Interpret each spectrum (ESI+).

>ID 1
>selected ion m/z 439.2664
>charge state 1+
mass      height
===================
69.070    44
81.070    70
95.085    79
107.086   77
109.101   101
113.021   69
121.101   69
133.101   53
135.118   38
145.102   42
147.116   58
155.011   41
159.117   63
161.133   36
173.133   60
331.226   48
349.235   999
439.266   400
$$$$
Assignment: Best ion formula, uncertain: C22H40NaO7+. (p = 0.52). tR 5.4 min.

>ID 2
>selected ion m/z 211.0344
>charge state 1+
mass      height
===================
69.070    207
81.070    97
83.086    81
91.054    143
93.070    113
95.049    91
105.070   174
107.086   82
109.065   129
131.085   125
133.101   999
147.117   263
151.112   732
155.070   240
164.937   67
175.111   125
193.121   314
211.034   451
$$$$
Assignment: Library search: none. Formula: undetermined. tR 2.7 min.

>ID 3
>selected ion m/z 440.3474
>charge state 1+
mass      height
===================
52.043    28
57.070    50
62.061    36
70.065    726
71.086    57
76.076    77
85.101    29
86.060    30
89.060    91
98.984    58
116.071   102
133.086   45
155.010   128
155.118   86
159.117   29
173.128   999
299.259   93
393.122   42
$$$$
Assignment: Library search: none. Candidate ion formulas, none certain: C24H46N3O4+, score 0.09. Low-mass fragments fit 173.128 C8H17N2O2+, 116.071 C5H10NO2+, 70.065 C4H8N+. Commonly read as 70.065 (proline immonium), though other structures fit. tR 6.3 min.

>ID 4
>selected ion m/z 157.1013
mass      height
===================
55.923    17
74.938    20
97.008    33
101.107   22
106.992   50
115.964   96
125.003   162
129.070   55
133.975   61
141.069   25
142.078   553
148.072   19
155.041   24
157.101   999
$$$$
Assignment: Best ion formula, uncertain: C12H13+. Possibly formed in the source. (p = 0.84). tR 2.9 min.

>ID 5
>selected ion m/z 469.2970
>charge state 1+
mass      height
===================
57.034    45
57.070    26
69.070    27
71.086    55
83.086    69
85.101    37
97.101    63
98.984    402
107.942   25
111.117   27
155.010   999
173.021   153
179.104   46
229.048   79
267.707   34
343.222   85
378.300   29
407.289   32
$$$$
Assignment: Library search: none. Formula: undetermined. Low-mass fragments fit 97.101 C7H13+, 83.086 C6H11+, 71.086 C5H11+. tR 7.3 min.

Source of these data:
Source given for the study: environmental samples
Mass spectrometer: Q Exactive
Method: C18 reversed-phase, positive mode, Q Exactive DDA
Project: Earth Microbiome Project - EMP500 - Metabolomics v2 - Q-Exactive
